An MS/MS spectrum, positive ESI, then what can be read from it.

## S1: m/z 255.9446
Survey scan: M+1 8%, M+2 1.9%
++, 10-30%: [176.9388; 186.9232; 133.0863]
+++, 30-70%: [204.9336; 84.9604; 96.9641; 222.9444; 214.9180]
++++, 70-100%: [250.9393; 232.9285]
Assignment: Reads as inorganic or metal-containing ion. Retention time: 34.8 min. CE 27.5.

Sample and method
Source: Homo sapiens
Instrument: Thermo Q Exactive Orbitrap
This injection: material: adipose tissue; clinical group: healthy; extract: hexane phase (neutral lipids); sample source: Abdominal WAT; chromatography: Reversed phase; Thermo Accucore C18 (150 x 2.1mm,2.6um); extraction phase: HEX
Dataset: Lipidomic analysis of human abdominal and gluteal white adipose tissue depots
